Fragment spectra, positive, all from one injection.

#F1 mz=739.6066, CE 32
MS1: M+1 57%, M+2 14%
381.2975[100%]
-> Composition C42H84NaO8+; not identified further. This scan alone may not settle the call. Estimated probability 0.94. Observed at 1000 s.
Peak assignments: 381.2975 = C21H42NaO4+

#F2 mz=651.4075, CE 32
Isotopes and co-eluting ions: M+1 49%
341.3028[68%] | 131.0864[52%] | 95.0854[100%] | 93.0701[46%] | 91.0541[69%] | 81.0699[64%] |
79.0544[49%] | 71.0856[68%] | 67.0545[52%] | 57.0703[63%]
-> Best ion formula, uncertain: C32H55N6O8+. The call may need more than this one scan. Estimated probability 0.60. Observed at 1001 s.
Peak assignments: 341.3028 = C17H37N6O+; 131.0864 = C10H11+; 95.0854 = C7H11+; 93.0701 = C7H9+; 91.0541 = C7H7+; 81.0699 = C6H9+; 79.0544 = C6H7+; 71.0856 = C5H11+; 67.0545 = C5H7+; 57.0703 = C4H9+

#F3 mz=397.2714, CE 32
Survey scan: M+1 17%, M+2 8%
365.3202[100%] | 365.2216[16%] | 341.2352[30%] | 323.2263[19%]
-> Composition C21H42KO4+; not identified further. This ion alone may not settle the call. Much of the strong signal is not assigned to this ion. Observed at 1002 s.

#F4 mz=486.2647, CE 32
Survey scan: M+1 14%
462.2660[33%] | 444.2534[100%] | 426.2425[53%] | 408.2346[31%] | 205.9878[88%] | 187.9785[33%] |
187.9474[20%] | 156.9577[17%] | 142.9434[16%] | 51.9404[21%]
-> Losses from the precursor: C2H2O to 444.2534. Observed at 1002 s.

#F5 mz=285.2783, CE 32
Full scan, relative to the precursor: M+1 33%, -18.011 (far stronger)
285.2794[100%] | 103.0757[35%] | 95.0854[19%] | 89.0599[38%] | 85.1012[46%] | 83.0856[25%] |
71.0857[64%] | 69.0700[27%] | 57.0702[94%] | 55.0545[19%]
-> Tentatively stearic acid, CCCCCCCCCCCCCCCCCC(=O)O or a related isomer (C18H36O2, [M+H]+). Likely class: Fatty Acyls. Estimated probability 0.51. Observed at 1002 s.
Chance of each structure for C18H36O2 [M+H]+: 0.51 stearic acid, CCCCCCCCCCCCCCCCCC(=O)O; 0.06 ethyl hexadecanoate, CCCCCCCCCCCCCCCC(=O)OCC; 0.43 other
Peak assignments: 285.2794 = C18H37O2+ precursor; 103.0757 = C5H11O2+; 95.0854 = C7H11+; 85.1012 = C6H13+; 83.0856 = C6H11+; 71.0857 = C5H11+; 69.0700 = C5H9+; 57.0702 = C4H9+; 55.0545 = C4H7+

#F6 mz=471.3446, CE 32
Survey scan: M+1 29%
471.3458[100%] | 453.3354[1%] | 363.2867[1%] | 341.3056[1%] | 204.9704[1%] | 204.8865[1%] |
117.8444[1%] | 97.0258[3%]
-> Best ion formula, uncertain: C28H48NaO4+. Estimated probability 0.51. Observed at 1003 s.
Peak assignments: 471.3458 = C28H48NaO4+ precursor; 453.3354 = C28H46NaO3+ (H2O lost); 363.2867 = C21H40NaO3+; 341.3056 = C21H41O3+; 97.0258 = C3H6NaO2+

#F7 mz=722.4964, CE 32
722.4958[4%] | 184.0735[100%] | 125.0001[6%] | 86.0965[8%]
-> A weak lead: PC 29:1;O2, C37H72NO10P, [M+H]+. Estimated probability 0.52. The spectrum may be mixed. Observed at 1003 s.
Peak assignments: 722.4958 = C37H73NO10P+ precursor; 184.0735 = C5H15NO4P+; 125.0001 = C2H6O4P+; 86.0965 = C5H12N+

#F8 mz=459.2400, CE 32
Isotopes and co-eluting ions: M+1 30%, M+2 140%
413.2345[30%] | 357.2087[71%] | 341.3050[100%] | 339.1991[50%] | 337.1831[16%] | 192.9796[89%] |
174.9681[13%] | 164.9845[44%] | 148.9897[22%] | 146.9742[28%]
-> Losses from the precursor: CH2O2 to 413.2345. Observed at 1003 s.

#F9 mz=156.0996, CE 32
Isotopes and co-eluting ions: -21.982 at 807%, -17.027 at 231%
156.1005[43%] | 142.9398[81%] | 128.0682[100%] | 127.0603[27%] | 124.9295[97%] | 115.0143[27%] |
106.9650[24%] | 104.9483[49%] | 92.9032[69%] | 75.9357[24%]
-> Losses from the precursor: C2H4 to 128.0682. Observed at 1003 s.

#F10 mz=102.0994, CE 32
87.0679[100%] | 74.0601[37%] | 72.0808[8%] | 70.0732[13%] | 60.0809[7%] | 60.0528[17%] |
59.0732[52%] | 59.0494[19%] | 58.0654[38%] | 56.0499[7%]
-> Not annotated. The spectrum may be mixed. Observed at 1003 s.

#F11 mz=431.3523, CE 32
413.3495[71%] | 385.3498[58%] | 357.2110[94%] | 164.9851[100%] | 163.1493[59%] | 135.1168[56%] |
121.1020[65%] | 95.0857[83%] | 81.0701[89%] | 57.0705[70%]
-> Best ion formula, uncertain: C28H47O3+. Observed at 1003 s.

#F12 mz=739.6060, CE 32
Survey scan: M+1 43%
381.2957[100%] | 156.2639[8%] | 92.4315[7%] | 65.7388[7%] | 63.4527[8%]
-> Best ion formula, uncertain: C42H84NaO8+. This scan alone may not settle the call. Observed at 1004 s.

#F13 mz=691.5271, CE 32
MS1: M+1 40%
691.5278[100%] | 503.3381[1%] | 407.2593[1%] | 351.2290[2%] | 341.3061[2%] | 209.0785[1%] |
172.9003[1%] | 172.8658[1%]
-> Best ion formula, uncertain: C43H72NaO5+. Observed at 1004 s.
Peak assignments: 691.5278 = C43H72NaO5+ precursor; 351.2290 = C22H32NaO2+; 341.3061 = C21H41O3+; 209.0785 = C9H14NaO4+

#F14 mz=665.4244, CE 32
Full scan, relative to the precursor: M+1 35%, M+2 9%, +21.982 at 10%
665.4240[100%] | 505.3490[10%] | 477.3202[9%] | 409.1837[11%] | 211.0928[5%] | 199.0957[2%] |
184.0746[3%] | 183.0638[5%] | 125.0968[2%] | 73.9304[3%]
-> Best ion formula, uncertain: C35H62NaO10+. Observed at 1004 s.
Peak assignments: 665.4240 = C35H62NaO10+ precursor; 505.3490 = C28H50NaO6+; 409.1837 = C19H30NaO8+; 199.0957 = C10H15O4+; 183.0638 = C7H12NaO4+; 125.0968 = C8H13O+

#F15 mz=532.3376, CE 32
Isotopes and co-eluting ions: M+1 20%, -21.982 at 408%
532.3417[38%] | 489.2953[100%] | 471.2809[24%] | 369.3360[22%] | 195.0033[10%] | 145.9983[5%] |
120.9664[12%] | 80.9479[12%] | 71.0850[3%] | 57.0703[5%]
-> A weak lead: LPE 20:0, C25H52NO7P, [M+Na]+. Estimated probability 0.66. Observed at 1005 s.
Peak assignments: 532.3417 = C25H52NNaO7P+ precursor; 489.2953 = C23H47NaO7P+ (C2H5N lost); 369.3360 = C23H45O3+; 195.0033 = C3H9NaO6P+; 145.9983 = C2H6NNaO3P+; 57.0703 = C4H9+

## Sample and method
Acquired on: Thermo Q Exactive HF-X Orbitrap
Study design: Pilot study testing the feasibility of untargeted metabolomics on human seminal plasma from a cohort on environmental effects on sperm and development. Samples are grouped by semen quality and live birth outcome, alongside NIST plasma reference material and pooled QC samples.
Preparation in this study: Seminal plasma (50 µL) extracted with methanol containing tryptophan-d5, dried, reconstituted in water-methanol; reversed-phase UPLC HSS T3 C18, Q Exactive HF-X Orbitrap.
Run type: pooled QC
This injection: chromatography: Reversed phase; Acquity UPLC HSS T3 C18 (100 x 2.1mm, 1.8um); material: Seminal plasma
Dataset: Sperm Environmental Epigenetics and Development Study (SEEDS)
